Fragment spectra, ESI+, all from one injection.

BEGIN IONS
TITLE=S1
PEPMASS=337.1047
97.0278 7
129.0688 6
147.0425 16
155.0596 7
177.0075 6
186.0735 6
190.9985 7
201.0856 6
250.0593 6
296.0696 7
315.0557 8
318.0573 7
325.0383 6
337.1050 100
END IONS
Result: Tentative composition C18H18NaO5+. A better scan would help confirm this. Elutes at 1.9 min.

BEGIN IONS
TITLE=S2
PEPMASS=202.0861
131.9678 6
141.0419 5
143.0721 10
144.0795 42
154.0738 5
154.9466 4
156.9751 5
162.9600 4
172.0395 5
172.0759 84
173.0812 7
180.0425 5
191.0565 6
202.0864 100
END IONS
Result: Ion C12H12NO2+, likely [M+H]+ of C12H11NO2; structure open. A better scan would help confirm this. (p = 0.76). Elutes at 1.9 min.
Fragment ions: 202.0864 C12H12NO2+ precursor; 172.0759 C11H10NO+ (loss of CH2O); 172.0395 C10H6NO2+ (loss of C2H6); 144.0795 C10H10N+ (loss of C2H2O2)

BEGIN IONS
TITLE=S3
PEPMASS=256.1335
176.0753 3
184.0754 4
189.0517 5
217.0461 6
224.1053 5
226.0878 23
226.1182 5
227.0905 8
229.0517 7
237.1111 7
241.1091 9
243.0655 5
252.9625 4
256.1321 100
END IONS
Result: Composition C16H18NO2+; not identified further. Elutes at 1.9 min.

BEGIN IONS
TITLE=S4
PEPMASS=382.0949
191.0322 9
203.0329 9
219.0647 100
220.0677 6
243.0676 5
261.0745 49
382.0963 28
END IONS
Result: Tentative composition C17H20NO7S+. (p = 0.78). Elutes at 1.9 min.
Fragment ions: 382.0963 C17H20NO7S+ precursor; 261.0745 C14H13O5+; 243.0676 C11H15O4S+; 219.0647 C12H11O4+; 203.0329 C11H7O4+; 191.0322 C10H7O4+

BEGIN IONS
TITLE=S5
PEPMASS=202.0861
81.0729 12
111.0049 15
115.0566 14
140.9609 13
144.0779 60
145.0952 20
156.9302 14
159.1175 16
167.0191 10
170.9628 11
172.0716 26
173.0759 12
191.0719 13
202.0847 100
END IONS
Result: Composition C12H12NO2+; not identified further. A better scan would help confirm this. Much of the strong signal is not assigned to this ion. Elutes at 1.9 min.

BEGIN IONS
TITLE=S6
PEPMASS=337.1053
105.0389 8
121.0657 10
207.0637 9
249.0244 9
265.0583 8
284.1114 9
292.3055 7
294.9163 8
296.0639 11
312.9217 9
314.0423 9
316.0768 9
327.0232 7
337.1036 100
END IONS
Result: Tentative composition C18H18NaO5+. A better scan would help confirm this. Elutes at 1.9 min.

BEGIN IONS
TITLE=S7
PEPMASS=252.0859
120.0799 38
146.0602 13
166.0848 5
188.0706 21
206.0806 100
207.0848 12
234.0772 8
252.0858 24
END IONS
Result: Likely n-carboxyacetyl-d-phenylalanine, O=C(O)CC(=O)NC(Cc1ccccc1)C(=O)O (C12H13NO5, [M+H]+). Likely class: Carboxylic acids and derivatives. (p = 0.74). Elutes at 2.0 min.
Ranked candidates for C12H13NO5 [M+H]+: n-carboxyacetyl-d-phenylalanine, O=C(O)CC(=O)NC(Cc1ccccc1)C(=O)O, p=74%; none of these, p=26%
Fragment ions: 252.0858 C12H14NO5+ precursor; 234.0772 C12H12NO4+ (loss of H2O); 206.0806 C11H12NO3+ (loss of CH2O2); 188.0706 C11H10NO2+ (loss of CH2O2 + H2O); 166.0848 C9H12NO2+ (loss of C3H2O3); 146.0602 C9H8NO+; 120.0799 C8H10N+ phenylalanine immonium

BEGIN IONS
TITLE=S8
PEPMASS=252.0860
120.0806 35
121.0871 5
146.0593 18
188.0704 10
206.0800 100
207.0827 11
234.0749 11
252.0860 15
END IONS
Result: Likely n-carboxyacetyl-d-phenylalanine, O=C(O)CC(=O)NC(Cc1ccccc1)C(=O)O (C12H13NO5, [M+H]+). Likely class: Carboxylic acids and derivatives. (p = 0.72). Elutes at 2.0 min.
Ranked candidates for C12H13NO5 [M+H]+: n-carboxyacetyl-d-phenylalanine, O=C(O)CC(=O)NC(Cc1ccccc1)C(=O)O, p=72%; none of these, p=28%
Fragment ions: 252.0860 C12H14NO5+ precursor; 234.0749 C12H12NO4+ (loss of H2O); 206.0800 C11H12NO3+ (loss of CH2O2); 188.0704 C11H10NO2+ (loss of CH2O2 + H2O); 146.0593 C9H8NO+; 120.0806 C8H10N+ phenylalanine immonium

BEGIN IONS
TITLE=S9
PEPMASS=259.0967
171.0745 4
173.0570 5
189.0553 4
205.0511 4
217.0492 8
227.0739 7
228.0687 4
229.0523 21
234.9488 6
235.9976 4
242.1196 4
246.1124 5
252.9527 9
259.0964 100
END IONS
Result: Tentative composition C15H15O4+. Elutes at 2.0 min.

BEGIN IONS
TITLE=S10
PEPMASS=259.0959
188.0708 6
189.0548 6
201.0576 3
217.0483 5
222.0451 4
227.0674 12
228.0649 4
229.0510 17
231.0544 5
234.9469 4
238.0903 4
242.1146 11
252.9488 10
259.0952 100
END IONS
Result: Tentative composition C15H15O4+. Elutes at 2.0 min.

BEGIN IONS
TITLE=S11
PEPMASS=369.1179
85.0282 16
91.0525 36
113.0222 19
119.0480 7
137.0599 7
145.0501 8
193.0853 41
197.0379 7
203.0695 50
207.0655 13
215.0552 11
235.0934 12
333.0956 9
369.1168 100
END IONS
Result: Tentative composition C17H21O9+. (p = 0.81). Elutes at 2.0 min.
Fragment ions: 369.1168 C17H21O9+ precursor; 333.0956 C17H17O7+ (loss of 2 H2O); 215.0552 C9H11O6+; 207.0655 C11H11O4+; 203.0695 C12H11O3+; 193.0853 C11H13O3+; 145.0501 C6H9O4+; 137.0599 C8H9O2+; 119.0480 C8H7O+; 113.0222 C5H5O3+; 85.0282 C4H5O2+

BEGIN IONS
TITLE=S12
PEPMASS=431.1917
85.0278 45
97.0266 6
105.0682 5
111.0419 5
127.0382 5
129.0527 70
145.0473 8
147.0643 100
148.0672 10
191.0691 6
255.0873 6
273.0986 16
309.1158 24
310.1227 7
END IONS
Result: [M+H]+ of C20H30O10; a weak lead is 2-Phenylethyl D-rutinoside, CC1OC(OCC2OC(OCCc3ccccc3)C(O)C(O)C2O)C(O)C(O)C1O or something close to it. Likely class: Organooxygen compounds. (p = 0.70). Elutes at 2.1 min.
Ranked candidates for C20H30O10 [M+H]+: 2-Phenylethyl D-rutinoside, CC1OC(OCC2OC(OCCc3ccccc3)C(O)C(O)C2O)C(O)C(O)C1O, p=18%; none of these, p=82%
Fragment ions: 309.1158 C12H21O9+; 273.0986 C12H17O7+; 255.0873 C12H15O6+; 191.0691 C11H11O3+; 147.0643 C6H11O4+; 127.0382 C6H7O3+; 85.0278 C4H5O2+

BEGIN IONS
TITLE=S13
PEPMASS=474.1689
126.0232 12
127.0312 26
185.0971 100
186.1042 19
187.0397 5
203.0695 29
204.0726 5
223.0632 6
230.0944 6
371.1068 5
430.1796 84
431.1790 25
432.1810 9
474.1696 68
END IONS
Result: Neutral losses: CO2 to 430.1796. Candidate ion formulas, none certain: C23H28N3O6S+, score 0.14. Elutes at 2.1 min.

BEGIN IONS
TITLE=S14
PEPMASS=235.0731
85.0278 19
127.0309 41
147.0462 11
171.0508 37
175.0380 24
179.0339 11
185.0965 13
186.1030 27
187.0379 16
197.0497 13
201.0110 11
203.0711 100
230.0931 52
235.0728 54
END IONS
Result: Unassigned. Elutes at 2.2 min.

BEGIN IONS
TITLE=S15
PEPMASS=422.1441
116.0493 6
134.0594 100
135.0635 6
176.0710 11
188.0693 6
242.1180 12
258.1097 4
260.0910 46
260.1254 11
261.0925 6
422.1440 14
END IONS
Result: Tentative composition C20H24NO9+. A better scan would help confirm this. (p = 0.76). Elutes at 2.2 min.
Fragment ions: 422.1440 C20H24NO9+ precursor; 260.0910 C14H14NO4+; 242.1180 C15H16NO2+; 188.0693 C11H10NO2+; 176.0710 C10H10NO2+; 134.0594 C8H8NO+; 116.0493 C8H6N+

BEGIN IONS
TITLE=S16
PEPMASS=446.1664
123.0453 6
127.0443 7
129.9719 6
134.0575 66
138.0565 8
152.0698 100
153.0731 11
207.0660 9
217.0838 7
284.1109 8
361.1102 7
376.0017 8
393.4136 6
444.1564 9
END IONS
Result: Ion C19H28NO11+, likely [M+H]+ of C19H27NO11; structure open. A better scan would help confirm this. (p = 0.91). Elutes at 2.2 min.
Ranked candidates for C19H27NO11 [M+H]+: Lucuminamide, NC(=O)C(OC1OC(COC2OCC(O)C(O)C2O)C(O)C(O)C1O)c1ccccc1, p=6%; CNc1ccccc1C(=O)OC1OC(COC2OCC(O)C(O)C2O)C(O)C(O)C1O (in silico), p=4%; CNc1ccccc1C(=O)OC1OC(COC2OCC(O)(CO)C2O)C(O)C(O)C1O (in silico), p=3%; none of these, p=87%
Fragment ions: 361.1102 C15H21O10+ (loss of C4H7NO); 284.1109 C13H18NO6+; 217.0838 C13H13O3+; 207.0660 C11H11O4+; 152.0698 C8H10NO2+; 123.0453 C7H7O2+

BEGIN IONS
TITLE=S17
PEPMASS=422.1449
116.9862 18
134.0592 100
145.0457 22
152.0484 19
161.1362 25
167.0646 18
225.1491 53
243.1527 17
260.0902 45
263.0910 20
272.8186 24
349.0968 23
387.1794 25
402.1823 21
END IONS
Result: Tentative composition C20H24NO9+. A better scan would help confirm this. Elutes at 2.2 min.

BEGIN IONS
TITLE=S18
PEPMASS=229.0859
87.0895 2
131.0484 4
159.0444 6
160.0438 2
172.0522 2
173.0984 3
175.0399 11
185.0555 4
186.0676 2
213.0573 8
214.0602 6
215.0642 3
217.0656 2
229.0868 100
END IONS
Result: Composition C14H13O3+; not identified further. Elutes at 2.3 min.

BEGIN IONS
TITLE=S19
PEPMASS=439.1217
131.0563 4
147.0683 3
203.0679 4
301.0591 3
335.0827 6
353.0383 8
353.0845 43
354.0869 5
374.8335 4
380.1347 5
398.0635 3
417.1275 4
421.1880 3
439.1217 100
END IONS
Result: Ion C18H24NaO11+, likely [M+Na]+ of C18H24O11; structure open. Likely class: Tannins. A better scan would help confirm this. (p = 0.90). Elutes at 2.3 min.
Ranked candidates for C18H24O11 [M+Na]+: COc1cc(C(=O)OCC2OC(OC(C)(C)C(=O)O)C(O)C(O)C2O)ccc1O (in silico), p=17%; none of these, p=83%
Fragment ions: 439.1217 C18H24NaO11+ precursor; 203.0679 C10H12NaO3+

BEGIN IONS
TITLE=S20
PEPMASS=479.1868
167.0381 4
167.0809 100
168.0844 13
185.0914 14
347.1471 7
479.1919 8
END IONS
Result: Tentative composition C22H32NaO10+. The call may need more than this one scan. Much of the strong signal is not assigned to this ion. Elutes at 2.3 min.

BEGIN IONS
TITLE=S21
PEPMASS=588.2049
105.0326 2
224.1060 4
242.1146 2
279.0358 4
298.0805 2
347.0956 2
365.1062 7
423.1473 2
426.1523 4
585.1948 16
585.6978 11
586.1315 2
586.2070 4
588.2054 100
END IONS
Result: Composition C27H35NNaO12+; not identified further. This ion alone may not settle the call. Elutes at 2.4 min.

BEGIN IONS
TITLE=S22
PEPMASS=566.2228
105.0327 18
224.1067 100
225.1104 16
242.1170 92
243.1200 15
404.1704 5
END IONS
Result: Ion C27H36NO12+, likely [M+H]+ of C27H35NO12; structure open. (p = 0.90). Elutes at 2.4 min.
Fragment ions: 404.1704 C21H26NO7+; 242.1170 C15H16NO2+; 224.1067 C15H14NO+; 105.0327 C7H5O+

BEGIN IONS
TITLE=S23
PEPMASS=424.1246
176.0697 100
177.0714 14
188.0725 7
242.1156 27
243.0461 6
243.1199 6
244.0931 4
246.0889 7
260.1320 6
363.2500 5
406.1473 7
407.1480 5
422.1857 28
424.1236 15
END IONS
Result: Ion C19H22NO10+, likely [M+H]+ of C19H21NO10; structure open. A better scan would help confirm this. (p = 0.83). Elutes at 2.4 min.
Ranked candidates for C19H21NO10 [M+H]+: Cn1c(=O)cc(OC2OC(COC(=O)CC(=O)O)C(O)C(O)C2O)c2ccccc21 (in silico), p=13%; none of these, p=87%
Fragment ions: 424.1236 C19H22NO10+ precursor; 242.1156 C15H16NO2+; 176.0697 C10H10NO2+

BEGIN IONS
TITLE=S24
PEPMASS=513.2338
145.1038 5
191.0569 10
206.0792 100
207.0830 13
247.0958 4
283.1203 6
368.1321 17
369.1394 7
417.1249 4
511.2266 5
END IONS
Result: Ion C25H37O11+, likely [M+H]+ of C25H36O11; structure open. A better scan would help confirm this. (p = 0.79). Elutes at 2.4 min.
Fragment ions: 369.1394 C14H25O11+; 247.0958 C14H15O4+

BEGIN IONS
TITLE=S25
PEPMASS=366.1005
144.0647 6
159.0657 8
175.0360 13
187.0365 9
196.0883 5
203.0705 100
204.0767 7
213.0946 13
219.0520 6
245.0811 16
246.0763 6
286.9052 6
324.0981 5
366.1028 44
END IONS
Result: Composition C17H20NO6S+; not identified further. Likely class: Coumarins and derivatives. A better scan would help confirm this. (p = 0.96). Elutes at 2.4 min.
Fragment ions: 366.1028 C17H20NO6S+ precursor; 246.0763 C13H12NO4+; 245.0811 C14H13O4+; 213.0946 C11H17O2S+; 203.0705 C12H11O3+; 159.0657 C7H11O4+; 144.0647 C6H10NO3+

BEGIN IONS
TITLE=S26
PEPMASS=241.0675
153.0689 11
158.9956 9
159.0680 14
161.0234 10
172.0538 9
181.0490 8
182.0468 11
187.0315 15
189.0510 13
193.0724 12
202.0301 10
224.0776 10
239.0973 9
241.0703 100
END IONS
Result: Composition C9H14NaO6+; not identified further. A better scan would help confirm this. Elutes at 2.5 min.

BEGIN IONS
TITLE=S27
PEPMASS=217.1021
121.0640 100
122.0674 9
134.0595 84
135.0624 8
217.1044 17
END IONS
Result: Candidate ion formulas, none certain: C9H17N2O2S+, score 0.31. Elutes at 2.5 min.

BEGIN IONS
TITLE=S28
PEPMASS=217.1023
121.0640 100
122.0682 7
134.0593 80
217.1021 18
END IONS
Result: Candidate ion formulas, none certain: C9H17N2O2S+, score 0.30. Elutes at 2.6 min.

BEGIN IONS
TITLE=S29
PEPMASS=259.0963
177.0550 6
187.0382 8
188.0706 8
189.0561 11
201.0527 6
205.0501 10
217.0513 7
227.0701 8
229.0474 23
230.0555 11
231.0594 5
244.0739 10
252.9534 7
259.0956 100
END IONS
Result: Composition C15H15O4+; not identified further. Elutes at 2.6 min.

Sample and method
Sample origin: Citrus sinensis
Acquired on: maXis 4G
Preparation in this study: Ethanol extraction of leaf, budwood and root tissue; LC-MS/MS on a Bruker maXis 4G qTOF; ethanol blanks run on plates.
Sample: strain: Hamlin scion; material: Roots; extract: ethanol
Title: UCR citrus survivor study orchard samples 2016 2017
